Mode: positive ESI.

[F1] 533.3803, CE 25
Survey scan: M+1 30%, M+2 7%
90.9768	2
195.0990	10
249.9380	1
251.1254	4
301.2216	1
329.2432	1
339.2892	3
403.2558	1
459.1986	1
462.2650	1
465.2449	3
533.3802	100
Best ion formula, uncertain: C30H54NaO6+. tR 273 s.
Annotated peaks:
- 195.0990: C9H16NaO3+
- 251.1254: C12H20NaO4+
- 533.3802: C30H54NaO6+ precursor

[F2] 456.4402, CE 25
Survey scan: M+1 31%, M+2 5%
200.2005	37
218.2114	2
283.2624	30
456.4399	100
Best ion formula, uncertain: C28H58NO3+. A better scan would help confirm this. tR 274 s.
Annotated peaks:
- 200.2005: C12H26NO+
- 218.2114: C12H28NO2+
- 456.4399: C28H58NO3+ precursor

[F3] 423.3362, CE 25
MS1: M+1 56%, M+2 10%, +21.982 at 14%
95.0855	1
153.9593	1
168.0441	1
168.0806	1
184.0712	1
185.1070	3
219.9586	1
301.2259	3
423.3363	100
Best ion formula, uncertain: C28H43N2O+. tR 275 s.
Annotated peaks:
- 95.0855: C7H11+
- 168.0441: C11H6NO+
- 168.0806: C12H10N+
- 185.1070: C12H13N2+
- 423.3363: C28H43N2O+ precursor

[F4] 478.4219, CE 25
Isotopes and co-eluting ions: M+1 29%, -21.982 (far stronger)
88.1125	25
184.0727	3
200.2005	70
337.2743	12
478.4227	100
Best ion formula, uncertain: C28H57NNaO3+. Another ion of the same compound would help confirm this. tR 275 s.
Annotated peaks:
- 88.1125: C5H14N+
- 200.2005: C12H26NO+
- 478.4227: C28H57NNaO3+ precursor

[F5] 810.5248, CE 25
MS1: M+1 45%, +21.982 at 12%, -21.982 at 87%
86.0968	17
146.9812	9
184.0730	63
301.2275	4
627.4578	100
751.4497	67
Probably PS 36:2, C42H78NO10P, as [M+Na]+. Another ion of the same compound would help confirm this. tR 277 s.
Annotated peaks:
- 86.0968: C5H12N+
- 146.9812: C2H5NaO4P+
- 627.4578: C39H64O4P+

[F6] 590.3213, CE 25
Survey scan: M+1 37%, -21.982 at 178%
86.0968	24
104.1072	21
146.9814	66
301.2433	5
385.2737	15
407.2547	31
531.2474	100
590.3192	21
Probably LPC 22:6, C30H50NO7P, as [M+Na]+. tR 277 s.
Annotated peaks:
- 86.0968: C5H12N+
- 104.1072: C5H14NO+
- 146.9814: C2H5NaO4P+
- 407.2547: C18H41NaO6P+
- 531.2474: C27H41NaO7P+ loss of C3H9N
- 590.3192: C30H50NNaO7P+ precursor

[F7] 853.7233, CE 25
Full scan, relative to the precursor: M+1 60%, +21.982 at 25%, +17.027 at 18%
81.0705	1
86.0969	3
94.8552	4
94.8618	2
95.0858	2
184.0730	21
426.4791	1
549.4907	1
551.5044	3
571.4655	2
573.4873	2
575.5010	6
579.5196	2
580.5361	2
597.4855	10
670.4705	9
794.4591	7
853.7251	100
Low-mass fragments fit 95.0858 C7H11+, 86.0969 C5H12N+, 81.0705 C6H9+. tR 277 s.

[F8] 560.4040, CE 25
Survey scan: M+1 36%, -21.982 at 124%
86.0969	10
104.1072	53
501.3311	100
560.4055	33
Probably LPC O-20:0, C28H60NO6P, as [M+Na]+. tR 278 s.
Annotated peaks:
- 86.0969: C5H12N+
- 104.1072: C5H14NO+
- 501.3311: C25H51NaO6P+ loss of C3H9N
- 560.4055: C28H60NNaO6P+ precursor

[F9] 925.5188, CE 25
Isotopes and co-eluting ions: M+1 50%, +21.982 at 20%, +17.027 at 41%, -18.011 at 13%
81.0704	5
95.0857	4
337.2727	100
The ion is C45H83O15P2+. tR 279 s.

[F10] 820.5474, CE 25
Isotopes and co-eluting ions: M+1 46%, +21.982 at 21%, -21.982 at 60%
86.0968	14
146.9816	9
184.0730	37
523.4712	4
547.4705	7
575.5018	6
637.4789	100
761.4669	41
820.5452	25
Best ion formula, uncertain: C46H79NO9P+. Another ion of the same compound would help confirm this. tR 279 s.
Annotated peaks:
- 86.0968: C5H12N+
- 184.0730: C5H15NO4P+
- 523.4712: C33H63O4+
- 820.5452: C46H79NO9P+ precursor

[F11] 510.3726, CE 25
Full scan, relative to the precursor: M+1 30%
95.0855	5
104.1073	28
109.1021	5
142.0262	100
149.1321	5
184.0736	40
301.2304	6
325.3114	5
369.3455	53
Low-mass fragments fit 109.1021 C8H13+, 104.1073 C5H14NO+. Commonly read as 104.1073 (choline), though other structures fit. tR 280 s.

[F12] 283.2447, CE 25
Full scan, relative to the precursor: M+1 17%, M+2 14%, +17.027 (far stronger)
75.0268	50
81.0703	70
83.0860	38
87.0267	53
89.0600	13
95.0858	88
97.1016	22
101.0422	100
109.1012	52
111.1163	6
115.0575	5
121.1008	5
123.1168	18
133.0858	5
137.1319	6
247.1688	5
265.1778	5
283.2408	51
Best ion formula, uncertain: C18H33O2+. The selected precursor is its M+2 isotope peak. tR 280 s.

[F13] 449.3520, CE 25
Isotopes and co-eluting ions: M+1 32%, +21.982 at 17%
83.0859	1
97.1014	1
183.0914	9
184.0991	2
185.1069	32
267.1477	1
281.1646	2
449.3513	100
Probably FA 18:1 amide of n-phenyl-1,4-benzenediamine, C30H44N2O, as [M+H]+. tR 281 s.
Annotated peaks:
- 83.0859: C6H11+
- 97.1014: C7H13+
- 183.0914: C12H11N2+
- 185.1069: C12H13N2+
- 281.1646: C18H21N2O+
- 449.3513: C30H45N2O+ precursor

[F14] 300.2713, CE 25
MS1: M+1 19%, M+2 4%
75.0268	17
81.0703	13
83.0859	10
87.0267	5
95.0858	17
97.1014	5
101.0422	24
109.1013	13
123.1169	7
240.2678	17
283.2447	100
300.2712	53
The ion is C18H38NS+. tR 283 s.

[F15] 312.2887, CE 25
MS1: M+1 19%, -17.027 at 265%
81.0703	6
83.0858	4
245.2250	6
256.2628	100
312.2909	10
The ion is C19H38NO2+. A better scan would help confirm this. tR 284 s.

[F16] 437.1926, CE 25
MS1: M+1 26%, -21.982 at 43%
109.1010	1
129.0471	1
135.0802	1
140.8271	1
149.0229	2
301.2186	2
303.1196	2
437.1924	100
Best ion formula, uncertain: C24H30NaO6+. tR 284 s.
Candidates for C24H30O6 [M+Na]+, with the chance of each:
- Dimethyldibenzylidene sorbitol, Cc1ccc(C2OC3COC(c4ccc(C)c(C)c4)OC3C(C(O)CO)O2)cc1C 0.16
- CCc1ccc(C2OC3COC(c4ccc(CC)cc4)OC3C(C(O)CO)O2)cc1 0.12
- Cc1cc(C)cc(C2OC3COC(c4cc(C)cc(C)c4)OC3C(C(O)CO)O2)c1 0.03
- not listed 0.69
Annotated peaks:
- 109.1010: C8H13+
- 135.0802: C9H11O+
- 149.0229: C8H5O3+
- 303.1196: C15H20NaO5+
- 437.1924: C24H30NaO6+ precursor

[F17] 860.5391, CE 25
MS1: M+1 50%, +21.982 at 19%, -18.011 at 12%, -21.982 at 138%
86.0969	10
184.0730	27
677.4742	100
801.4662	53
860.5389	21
Probably PC 38:6;O2, C46H80NO10P, as [M+Na]+. tR 284 s.
Annotated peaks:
- 86.0969: C5H12N+
- 801.4662: C43H71NaO10P+ loss of C3H9N
- 860.5389: C46H80NNaO10P+ precursor

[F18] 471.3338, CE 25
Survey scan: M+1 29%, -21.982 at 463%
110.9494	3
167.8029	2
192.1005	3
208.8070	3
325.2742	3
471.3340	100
The ion is C30H44N2NaO+. Another ion of the same compound would help confirm this. tR 284 s.

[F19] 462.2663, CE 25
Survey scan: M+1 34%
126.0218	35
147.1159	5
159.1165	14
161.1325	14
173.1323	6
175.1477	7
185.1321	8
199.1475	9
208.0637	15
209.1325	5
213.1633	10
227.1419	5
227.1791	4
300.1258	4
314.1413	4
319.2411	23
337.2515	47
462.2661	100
Best ion formula, uncertain: C26H40NO4S+. tR 285 s.
Annotated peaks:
- 126.0218: C2H8NO3S+
- 159.1165: C12H15+
- 161.1325: C12H17+
- 173.1323: C13H17+
- 175.1477: C13H19+
- 185.1321: C14H17+
- 208.0637: C7H14NO4S+
- 209.1325: C16H17+
- 213.1633: C16H21+
- 227.1791: C17H23+
- 300.1258: C14H22NO4S+
- 462.2661: C26H40NO4S+ precursor

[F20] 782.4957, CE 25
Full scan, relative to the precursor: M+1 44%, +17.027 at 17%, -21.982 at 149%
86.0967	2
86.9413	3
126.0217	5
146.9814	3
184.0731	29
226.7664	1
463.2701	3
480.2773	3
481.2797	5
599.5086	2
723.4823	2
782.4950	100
Best ion formula, uncertain: C42H73NO10P+. tR 286 s.
Annotated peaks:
- 86.0967: C5H12N+
- 184.0731: C5H15NO4P+
- 463.2701: C26H39O7+
- 782.4950: C42H73NO10P+ precursor

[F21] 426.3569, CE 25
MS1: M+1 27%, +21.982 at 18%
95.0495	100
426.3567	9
Best ion formula, uncertain: C25H48NO4+. tR 287 s.
Annotated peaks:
- 95.0495: C6H7O+
- 426.3567: C25H48NO4+ precursor

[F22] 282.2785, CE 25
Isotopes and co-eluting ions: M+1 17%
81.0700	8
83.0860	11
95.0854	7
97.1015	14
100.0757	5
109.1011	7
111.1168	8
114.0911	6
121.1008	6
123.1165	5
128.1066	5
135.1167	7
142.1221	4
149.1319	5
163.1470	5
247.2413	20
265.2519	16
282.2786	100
The ion is C18H36NO+. tR 287 s.
Annotated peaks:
- 81.0700: C6H9+
- 83.0860: C6H11+
- 95.0854: C7H11+
- 97.1015: C7H13+
- 100.0757: C5H10NO+
- 109.1011: C8H13+
- 111.1168: C8H15+
- 114.0911: C6H12NO+
- 121.1008: C9H13+
- 123.1165: C9H15+
- 128.1066: C7H14NO+
- 135.1167: C10H15+
- 142.1221: C8H16NO+
- 149.1319: C11H17+
- 282.2786: C18H36NO+ precursor

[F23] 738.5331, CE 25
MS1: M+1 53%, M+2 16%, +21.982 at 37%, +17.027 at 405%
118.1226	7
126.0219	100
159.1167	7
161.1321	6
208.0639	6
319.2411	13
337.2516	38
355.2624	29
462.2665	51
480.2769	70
Low-mass fragments fit 159.1167 C12H15+, 118.1226 C6H16NO+. tR 289 s.

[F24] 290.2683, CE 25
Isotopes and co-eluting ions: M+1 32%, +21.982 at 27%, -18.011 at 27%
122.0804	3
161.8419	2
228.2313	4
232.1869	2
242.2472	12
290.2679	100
Best ion formula, uncertain: C16H36NO3+. tR 290 s.

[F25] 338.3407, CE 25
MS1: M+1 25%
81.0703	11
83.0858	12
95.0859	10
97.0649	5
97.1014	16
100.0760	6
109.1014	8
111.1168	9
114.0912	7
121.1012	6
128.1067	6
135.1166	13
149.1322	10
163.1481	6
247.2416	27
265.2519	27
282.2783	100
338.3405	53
The ion is C22H44NO+. tR 290 s.

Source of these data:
Instrument: Thermo Q Exactive Plus Orbitrap
Study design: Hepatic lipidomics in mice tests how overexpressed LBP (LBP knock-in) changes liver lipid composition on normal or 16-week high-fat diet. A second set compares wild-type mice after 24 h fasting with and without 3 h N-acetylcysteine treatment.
Run type: pooled QC
Method: positive mode, reversed phase C18
This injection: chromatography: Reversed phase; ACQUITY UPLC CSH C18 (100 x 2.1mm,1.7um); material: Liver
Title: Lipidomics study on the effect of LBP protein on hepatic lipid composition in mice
